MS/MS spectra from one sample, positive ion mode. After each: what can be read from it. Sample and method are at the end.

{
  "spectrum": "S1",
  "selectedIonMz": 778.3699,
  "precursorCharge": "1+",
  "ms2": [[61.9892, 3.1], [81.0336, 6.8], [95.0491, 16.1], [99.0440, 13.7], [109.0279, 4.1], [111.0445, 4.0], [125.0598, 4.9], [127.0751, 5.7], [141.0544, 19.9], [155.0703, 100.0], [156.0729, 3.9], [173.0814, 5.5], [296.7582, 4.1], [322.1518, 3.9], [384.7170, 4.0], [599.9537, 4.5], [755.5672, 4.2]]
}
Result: Best ion formula, uncertain: C32H60NO20+. It comes off at 4.6 min.
Fragment ions: m/z 81.0336 C5H5O+ | m/z 95.0491 C6H7O+ | m/z 99.0440 C5H7O2+ | m/z 109.0279 C6H5O2+ | m/z 125.0598 C7H9O2+ | m/z 127.0751 C7H11O2+ | m/z 141.0544 C7H9O3+ | m/z 155.0703 C8H11O3+ | m/z 173.0814 C8H13O4+

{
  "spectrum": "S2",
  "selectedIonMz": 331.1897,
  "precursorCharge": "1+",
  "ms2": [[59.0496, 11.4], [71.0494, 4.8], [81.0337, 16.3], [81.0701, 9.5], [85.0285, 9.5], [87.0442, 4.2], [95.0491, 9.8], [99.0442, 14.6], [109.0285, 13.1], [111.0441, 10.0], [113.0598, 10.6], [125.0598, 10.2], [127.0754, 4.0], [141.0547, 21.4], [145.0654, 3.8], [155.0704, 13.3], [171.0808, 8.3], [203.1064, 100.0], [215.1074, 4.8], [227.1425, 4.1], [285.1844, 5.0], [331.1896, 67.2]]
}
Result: [M+H]+ of C20H26O4; best candidate, uncertain: 15-Hydroxy-7-oxodehydroabietic acid, CC(C)(O)c1ccc2c(c1)C(=O)CC1C(C)(C(=O)O)CCCC21C. It comes off at 4.6 min.
Structure candidates for C20H26O4 [M+H]+, most likely first: 15-Hydroxy-7-oxodehydroabietic acid, CC(C)(O)c1ccc2c(c1)C(=O)CC1C(C)(C(=O)O)CCCC21C: 0.52 | not listed: 0.48
Fragment ions: m/z 59.0496 C3H7O+ | m/z 71.0494 C4H7O+ | m/z 81.0337 C5H5O+ | m/z 81.0701 C6H9+ | m/z 85.0285 C4H5O2+ | m/z 87.0442 C4H7O2+ | m/z 95.0491 C6H7O+ | m/z 99.0442 C5H7O2+ | m/z 109.0285 C6H5O2+ | m/z 111.0441 C6H7O2+ | m/z 113.0598 C6H9O2+ | m/z 125.0598 C7H9O2+ | m/z 141.0547 C7H9O3+ | m/z 155.0704 C8H11O3+ | m/z 171.0808 C12H11O+ | m/z 203.1064 C13H15O2+ | m/z 215.1074 C14H15O2+ | m/z 227.1425 C16H19O+ | m/z 285.1844 C19H25O2+ (loss of CH2O2) | m/z 331.1896 precursor

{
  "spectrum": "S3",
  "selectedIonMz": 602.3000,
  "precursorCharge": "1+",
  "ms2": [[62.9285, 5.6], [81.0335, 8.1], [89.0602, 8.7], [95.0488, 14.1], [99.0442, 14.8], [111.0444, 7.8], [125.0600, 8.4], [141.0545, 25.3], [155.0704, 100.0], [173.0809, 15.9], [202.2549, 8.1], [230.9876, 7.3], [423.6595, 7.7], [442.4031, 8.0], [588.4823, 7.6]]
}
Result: C25H48NO15+; most likely C25H44O15 as [M+NH4]+. No structure assigned. It comes off at 4.7 min.
Fragment ions: m/z 81.0335 C5H5O+ | m/z 89.0602 C4H9O2+ | m/z 95.0488 C6H7O+ | m/z 99.0442 C5H7O2+ | m/z 111.0444 C6H7O2+ | m/z 125.0600 C7H9O2+ | m/z 141.0545 C7H9O3+ | m/z 155.0704 C8H11O3+ | m/z 173.0809 C8H13O4+

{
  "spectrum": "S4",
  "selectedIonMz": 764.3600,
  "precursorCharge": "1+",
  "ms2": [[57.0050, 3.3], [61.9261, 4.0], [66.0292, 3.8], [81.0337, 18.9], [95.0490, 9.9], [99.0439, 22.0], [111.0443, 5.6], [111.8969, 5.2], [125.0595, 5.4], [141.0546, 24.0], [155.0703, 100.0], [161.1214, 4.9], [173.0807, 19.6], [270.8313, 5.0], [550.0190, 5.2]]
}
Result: Small ions: 173.0807 C8H13O4+, 155.0703 C8H11O3+, 141.0546 C7H9O3+, 125.0595 C7H9O2+, 111.0443 C6H7O2+, 99.0439 C5H7O2+, 95.0490 C6H7O+, 81.0337 C5H5O+. It comes off at 4.5 min.

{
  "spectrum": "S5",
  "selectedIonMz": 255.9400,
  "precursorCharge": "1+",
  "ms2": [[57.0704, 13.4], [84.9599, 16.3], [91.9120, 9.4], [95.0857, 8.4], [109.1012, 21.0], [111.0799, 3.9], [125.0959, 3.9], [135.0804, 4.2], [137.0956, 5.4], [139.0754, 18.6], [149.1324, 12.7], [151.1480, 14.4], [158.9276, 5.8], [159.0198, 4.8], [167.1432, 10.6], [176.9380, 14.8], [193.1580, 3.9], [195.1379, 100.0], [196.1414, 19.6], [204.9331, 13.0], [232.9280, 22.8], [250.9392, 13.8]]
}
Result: Reads as inorganic or metal-containing ion. A better scan would help confirm this. It comes off at 4.7 min.

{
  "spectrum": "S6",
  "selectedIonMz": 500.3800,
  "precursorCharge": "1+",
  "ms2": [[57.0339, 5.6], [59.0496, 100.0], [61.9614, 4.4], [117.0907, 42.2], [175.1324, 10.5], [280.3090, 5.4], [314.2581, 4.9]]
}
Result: [M+NH4]+ of C24H50O9, probably PPG (8), CC(O)COC(C)COC(C)COC(C)COC(C)COC(C)COC(C)COC(C)CO. It comes off at 4.6 min.
Structure candidates for C24H50O9 [M+NH4]+, most likely first: PPG (8), CC(O)COC(C)COC(C)COC(C)COC(C)COC(C)COC(C)COC(C)CO: 0.72 | CC(O)COC(C)COC(C)COC(C)COCC(C)OCC(C)OCC(C)OCC(C)O: 0.06 | not listed: 0.22
Fragment ions: m/z 57.0339 C3H5O+ | m/z 59.0496 C3H7O+ | m/z 117.0907 C6H13O2+ | m/z 175.1324 C9H19O3+

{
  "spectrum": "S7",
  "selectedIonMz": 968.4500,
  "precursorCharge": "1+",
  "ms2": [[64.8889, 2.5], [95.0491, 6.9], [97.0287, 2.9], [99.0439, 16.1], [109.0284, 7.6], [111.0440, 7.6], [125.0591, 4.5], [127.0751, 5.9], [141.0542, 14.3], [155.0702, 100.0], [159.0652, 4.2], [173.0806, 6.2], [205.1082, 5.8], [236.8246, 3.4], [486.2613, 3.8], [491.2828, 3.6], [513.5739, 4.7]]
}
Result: Small ions: 155.0702 C8H11O3+, 127.0751 C7H11O2+, 111.0440 C6H7O2+, 109.0284 C6H5O2+, 99.0439 C5H7O2+, 95.0491 C6H7O+. It comes off at 4.7 min.

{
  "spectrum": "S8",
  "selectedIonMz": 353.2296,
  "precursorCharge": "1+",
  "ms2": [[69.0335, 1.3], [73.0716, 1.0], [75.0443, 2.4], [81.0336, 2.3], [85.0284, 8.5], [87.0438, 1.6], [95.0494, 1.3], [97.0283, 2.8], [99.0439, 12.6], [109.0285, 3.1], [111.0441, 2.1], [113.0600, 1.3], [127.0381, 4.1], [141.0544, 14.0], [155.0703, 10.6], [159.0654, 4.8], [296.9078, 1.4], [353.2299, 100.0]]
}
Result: Small ions: 159.0654 C7H11O4+, 141.0544 C7H9O3+, 113.0600 C6H9O2+, 111.0441 C6H7O2+, 109.0285 C6H5O2+, 99.0439 C5H7O2+, 97.0283 C5H5O2+, 95.0494 C6H7O+, 87.0438 C4H7O2+, 85.0284 C4H5O2+, 81.0336 C5H5O+, 75.0443 C3H7O2+, 69.0335 C4H5O+. Candidate ion formulas, none certain: C18H34NaO5+ (87% of fragment height). It comes off at 4.7 min.

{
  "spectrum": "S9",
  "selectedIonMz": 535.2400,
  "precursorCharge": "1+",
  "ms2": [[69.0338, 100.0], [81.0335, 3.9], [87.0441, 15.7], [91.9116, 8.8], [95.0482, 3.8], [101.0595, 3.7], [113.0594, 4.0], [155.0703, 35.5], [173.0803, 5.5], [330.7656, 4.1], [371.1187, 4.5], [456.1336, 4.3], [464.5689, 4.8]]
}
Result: [M+H]+ of C24H38O13, probably CC(O)CC(=O)OC(C)CC(=O)OC(C)CC(=O)OC(C)CC(=O)OC(C)CC(=O)OC(C)CC(=O)O. It comes off at 4.7 min.
Structure candidates for C24H38O13 [M+H]+, most likely first: CC(O)CC(=O)OC(C)CC(=O)OC(C)CC(=O)OC(C)CC(=O)OC(C)CC(=O)OC(C)CC(=O)O: 0.72 | not listed: 0.28
Fragment ions: m/z 69.0338 C4H5O+ | m/z 87.0441 C4H7O2+ | m/z 113.0594 C6H9O2+ | m/z 155.0703 C8H11O3+ | m/z 173.0803 C8H13O4+ | m/z 371.1187 C13H23O12+

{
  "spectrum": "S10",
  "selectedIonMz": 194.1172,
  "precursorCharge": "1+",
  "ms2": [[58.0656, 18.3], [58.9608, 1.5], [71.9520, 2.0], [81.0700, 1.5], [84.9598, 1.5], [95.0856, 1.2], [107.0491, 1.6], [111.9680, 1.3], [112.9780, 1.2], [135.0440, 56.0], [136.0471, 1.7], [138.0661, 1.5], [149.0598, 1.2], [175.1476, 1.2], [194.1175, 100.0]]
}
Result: [M]+ of C11H16NO2; best candidate, uncertain: (4-carboxyphenyl)methyl-trimethylazanium, C[N+](C)(C)Cc1ccc(C(=O)O)cc1. It comes off at 4.7 min.
Structure candidates for C11H16NO2 [M]+, most likely first: (4-carboxyphenyl)methyl-trimethylazanium, C[N+](C)(C)Cc1ccc(C(=O)O)cc1: 0.56 | (3-carboxyphenyl)methyl-trimethylazanium, C[N+](C)(C)Cc1cccc(C(=O)O)c1: 0.06 | not listed: 0.38
Fragment ions: m/z 58.0656 C3H8N+ | m/z 135.0440 C8H7O2+ (loss of C3H9N) | m/z 194.1175 precursor

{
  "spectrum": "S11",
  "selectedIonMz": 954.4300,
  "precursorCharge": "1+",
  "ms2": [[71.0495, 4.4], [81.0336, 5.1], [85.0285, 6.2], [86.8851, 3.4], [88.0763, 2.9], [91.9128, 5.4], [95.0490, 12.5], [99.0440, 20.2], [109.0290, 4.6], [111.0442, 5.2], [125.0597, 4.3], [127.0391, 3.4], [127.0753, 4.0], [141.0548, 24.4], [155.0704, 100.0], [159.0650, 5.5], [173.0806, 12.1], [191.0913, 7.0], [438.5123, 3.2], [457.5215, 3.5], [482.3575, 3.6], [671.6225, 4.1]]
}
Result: Small ions: 173.0806 C8H13O4+, 159.0650 C7H11O4+, 155.0704 C8H11O3+, 141.0548 C7H9O3+, 111.0442 C6H7O2+, 99.0440 C5H7O2+, 95.0490 C6H7O+, 85.0285 C4H5O2+, 81.0336 C5H5O+. It comes off at 4.6 min.

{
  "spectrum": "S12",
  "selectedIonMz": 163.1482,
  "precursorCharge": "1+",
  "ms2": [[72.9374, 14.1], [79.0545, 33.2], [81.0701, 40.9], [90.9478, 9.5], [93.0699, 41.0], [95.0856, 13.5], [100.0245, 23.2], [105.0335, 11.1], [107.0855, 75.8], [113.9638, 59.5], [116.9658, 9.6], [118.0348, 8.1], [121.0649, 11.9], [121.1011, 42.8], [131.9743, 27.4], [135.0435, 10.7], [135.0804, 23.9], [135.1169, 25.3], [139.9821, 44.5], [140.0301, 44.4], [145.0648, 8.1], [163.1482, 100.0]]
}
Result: Ion formula C12H19+; adduct and structure open. A better scan would help confirm this. It comes off at 4.7 min.

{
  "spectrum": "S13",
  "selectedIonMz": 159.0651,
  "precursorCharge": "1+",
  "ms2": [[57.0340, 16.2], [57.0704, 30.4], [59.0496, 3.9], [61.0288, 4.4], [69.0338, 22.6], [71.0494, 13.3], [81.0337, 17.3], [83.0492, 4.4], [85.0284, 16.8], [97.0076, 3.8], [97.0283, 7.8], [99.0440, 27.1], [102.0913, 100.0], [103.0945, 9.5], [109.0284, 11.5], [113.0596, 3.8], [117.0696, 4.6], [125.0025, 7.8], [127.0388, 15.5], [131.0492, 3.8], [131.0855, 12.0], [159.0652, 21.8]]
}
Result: C7H11O4+; most likely C7H10O4 as [M+H]+. No structure assigned. It comes off at 4.7 min.
Fragment ions: m/z 57.0340 C3H5O+ | m/z 57.0704 C4H9+ | m/z 61.0288 C2H5O2+ (loss of C5H6O2) | m/z 69.0338 C4H5O+ (loss of C3H6O3) | m/z 71.0494 C4H7O+ (loss of C3H4O3) | m/z 81.0337 C5H5O+ (loss of C2H6O3) | m/z 83.0492 C5H7O+ (loss of C2H4O3) | m/z 85.0284 C4H5O2+ (loss of C3H6O2) | m/z 97.0283 C5H5O2+ (loss of C2H6O2) | m/z 99.0440 C5H7O2+ (loss of C2H4O2) | m/z 109.0284 C6H5O2+ (loss of CH6O2) | m/z 127.0388 C6H7O3+ (loss of CH4O) | m/z 159.0652 precursor

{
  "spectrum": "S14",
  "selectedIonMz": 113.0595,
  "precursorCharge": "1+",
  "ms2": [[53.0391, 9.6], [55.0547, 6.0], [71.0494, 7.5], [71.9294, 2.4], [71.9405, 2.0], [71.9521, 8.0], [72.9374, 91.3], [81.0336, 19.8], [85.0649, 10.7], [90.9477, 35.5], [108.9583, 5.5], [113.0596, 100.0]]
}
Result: C6H9O2+; most likely C6H8O2 as [M+H]+. No structure assigned. It comes off at 4.6 min.

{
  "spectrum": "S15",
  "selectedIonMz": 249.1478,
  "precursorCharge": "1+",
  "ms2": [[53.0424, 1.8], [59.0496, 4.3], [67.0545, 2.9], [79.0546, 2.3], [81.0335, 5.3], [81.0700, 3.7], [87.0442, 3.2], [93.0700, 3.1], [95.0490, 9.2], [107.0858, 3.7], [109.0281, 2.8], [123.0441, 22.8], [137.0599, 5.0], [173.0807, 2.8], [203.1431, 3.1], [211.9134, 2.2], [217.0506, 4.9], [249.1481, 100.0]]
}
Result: Best ion formula, uncertain: C15H21O3+. It comes off at 4.7 min.
Fragment ions: m/z 59.0496 C3H7O+ | m/z 67.0545 C5H7+ | m/z 79.0546 C6H7+ | m/z 81.0335 C5H5O+ | m/z 81.0700 C6H9+ | m/z 87.0442 C4H7O2+ | m/z 93.0700 C7H9+ | m/z 95.0490 C6H7O+ | m/z 107.0858 C8H11+ | m/z 109.0281 C6H5O2+ | m/z 123.0441 C7H7O2+ | m/z 137.0599 C8H9O2+ | m/z 203.1431 C14H19O+ (loss of CH2O2) | m/z 249.1481 precursor

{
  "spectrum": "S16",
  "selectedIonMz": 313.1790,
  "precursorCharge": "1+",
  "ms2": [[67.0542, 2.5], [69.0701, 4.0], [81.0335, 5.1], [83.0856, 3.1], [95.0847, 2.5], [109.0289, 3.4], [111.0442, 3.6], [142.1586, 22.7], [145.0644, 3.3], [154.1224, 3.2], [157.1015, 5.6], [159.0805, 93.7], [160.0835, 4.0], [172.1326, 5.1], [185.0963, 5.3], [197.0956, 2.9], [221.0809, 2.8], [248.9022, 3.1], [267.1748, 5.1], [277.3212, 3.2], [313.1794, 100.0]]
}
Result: Ion formula C20H25O3+; adduct and structure open. A better scan would help confirm this. It comes off at 4.6 min.
Fragment ions: m/z 69.0701 C5H9+ | m/z 81.0335 C5H5O+ | m/z 157.1015 C12H13+ | m/z 159.0805 C11H11O+ | m/z 185.0963 C13H13O+ | m/z 267.1748 C19H23O+ (loss of CH2O2) | m/z 313.1794 precursor

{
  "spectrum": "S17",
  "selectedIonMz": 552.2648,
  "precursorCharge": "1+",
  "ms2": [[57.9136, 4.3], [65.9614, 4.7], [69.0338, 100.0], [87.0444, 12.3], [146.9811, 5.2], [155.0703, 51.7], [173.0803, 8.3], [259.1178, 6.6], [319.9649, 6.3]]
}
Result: [M+NH4]+ of C24H38O13, probably CC(O)CC(=O)OC(C)CC(=O)OC(C)CC(=O)OC(C)CC(=O)OC(C)CC(=O)OC(C)CC(=O)O. Likely class: Carboxylic acids and derivatives. It comes off at 4.7 min.
Structure candidates for C24H38O13 [M+NH4]+, most likely first: CC(O)CC(=O)OC(C)CC(=O)OC(C)CC(=O)OC(C)CC(=O)OC(C)CC(=O)OC(C)CC(=O)O: 0.78 | not listed: 0.22
Fragment ions: m/z 69.0338 C4H5O+ | m/z 87.0444 C4H7O2+ | m/z 155.0703 C8H11O3+ | m/z 173.0803 C8H13O4+ | m/z 259.1178 C12H19O6+

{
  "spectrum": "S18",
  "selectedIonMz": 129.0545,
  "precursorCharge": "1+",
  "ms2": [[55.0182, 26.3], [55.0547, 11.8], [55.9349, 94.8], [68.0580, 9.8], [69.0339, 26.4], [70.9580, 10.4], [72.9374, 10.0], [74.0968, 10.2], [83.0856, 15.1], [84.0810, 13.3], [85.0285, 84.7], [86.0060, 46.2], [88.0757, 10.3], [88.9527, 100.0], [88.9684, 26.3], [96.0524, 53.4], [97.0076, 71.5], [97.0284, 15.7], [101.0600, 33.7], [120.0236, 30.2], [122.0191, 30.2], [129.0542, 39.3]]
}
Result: Precursor loses CO to 101.0600, CH4O to 97.0284, C2H4O2 to 69.0339, C2H2O3 to 55.0547. Small ions: 101.0600 C5H9O2+, 97.0284 C5H5O2+, 85.0285 C4H5O2+, 69.0339 C4H5O+, 55.0547 C4H7+, 55.0182 C3H3O+. It comes off at 4.5 min.

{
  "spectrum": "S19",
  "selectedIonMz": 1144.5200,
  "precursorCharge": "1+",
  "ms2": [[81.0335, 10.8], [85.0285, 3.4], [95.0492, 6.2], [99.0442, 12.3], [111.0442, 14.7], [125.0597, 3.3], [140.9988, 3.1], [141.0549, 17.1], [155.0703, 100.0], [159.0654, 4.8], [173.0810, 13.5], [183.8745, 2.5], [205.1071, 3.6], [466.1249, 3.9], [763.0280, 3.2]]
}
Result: Best ion formula, uncertain: C54H82NO25+. This ion alone may not settle the call. It comes off at 4.7 min.
Fragment ions: m/z 81.0335 C5H5O+ | m/z 95.0492 C6H7O+ | m/z 99.0442 C5H7O2+ | m/z 111.0442 C6H7O2+ | m/z 141.0549 C7H9O3+ | m/z 155.0703 C8H11O3+ | m/z 159.0654 C7H11O4+ | m/z 173.0810 C8H13O4+

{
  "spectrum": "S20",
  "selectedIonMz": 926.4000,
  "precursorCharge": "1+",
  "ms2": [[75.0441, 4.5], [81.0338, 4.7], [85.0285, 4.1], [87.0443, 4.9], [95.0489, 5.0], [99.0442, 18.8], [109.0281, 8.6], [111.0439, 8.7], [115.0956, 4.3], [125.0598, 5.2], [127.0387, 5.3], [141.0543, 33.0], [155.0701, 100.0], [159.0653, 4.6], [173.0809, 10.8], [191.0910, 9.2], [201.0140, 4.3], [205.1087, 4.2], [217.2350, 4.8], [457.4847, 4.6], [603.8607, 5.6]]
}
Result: Small ions: 173.0809 C8H13O4+, 155.0701 C8H11O3+, 141.0543 C7H9O3+, 127.0387 C6H7O3+, 125.0598 C7H9O2+, 111.0439 C6H7O2+, 109.0281 C6H5O2+, 99.0442 C5H7O2+. It comes off at 4.7 min.

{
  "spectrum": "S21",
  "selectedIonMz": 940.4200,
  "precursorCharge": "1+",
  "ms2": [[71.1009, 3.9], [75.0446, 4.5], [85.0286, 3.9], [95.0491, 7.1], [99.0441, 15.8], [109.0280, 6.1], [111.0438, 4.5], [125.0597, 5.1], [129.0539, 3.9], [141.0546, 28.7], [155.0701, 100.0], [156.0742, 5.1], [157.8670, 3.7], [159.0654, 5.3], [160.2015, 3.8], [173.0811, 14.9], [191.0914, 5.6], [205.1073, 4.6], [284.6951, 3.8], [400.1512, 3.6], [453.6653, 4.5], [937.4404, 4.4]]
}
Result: Small ions: 173.0811 C8H13O4+, 159.0654 C7H11O4+, 155.0701 C8H11O3+, 141.0546 C7H9O3+, 125.0597 C7H9O2+, 109.0280 C6H5O2+, 99.0441 C5H7O2+, 95.0491 C6H7O+. It comes off at 4.6 min.

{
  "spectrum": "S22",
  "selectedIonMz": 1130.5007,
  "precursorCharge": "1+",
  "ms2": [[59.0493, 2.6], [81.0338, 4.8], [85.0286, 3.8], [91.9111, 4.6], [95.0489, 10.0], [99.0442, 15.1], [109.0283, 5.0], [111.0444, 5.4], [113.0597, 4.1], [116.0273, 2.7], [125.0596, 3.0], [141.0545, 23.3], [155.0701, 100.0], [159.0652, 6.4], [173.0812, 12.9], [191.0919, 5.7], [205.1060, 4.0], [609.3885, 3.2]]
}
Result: Small ions: 173.0812 C8H13O4+, 159.0652 C7H11O4+, 155.0701 C8H11O3+, 141.0545 C7H9O3+, 111.0444 C6H7O2+, 99.0442 C5H7O2+, 95.0489 C6H7O+. It comes off at 4.7 min.

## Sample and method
Acquired on: Q Exactive
Study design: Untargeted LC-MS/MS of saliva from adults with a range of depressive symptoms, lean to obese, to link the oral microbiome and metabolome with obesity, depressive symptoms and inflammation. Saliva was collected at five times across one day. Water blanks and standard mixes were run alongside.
Sample metadata: run type: blank
Data set: SEED - Saliva Dataset
Tags: saliva, human, SEED
MassIVE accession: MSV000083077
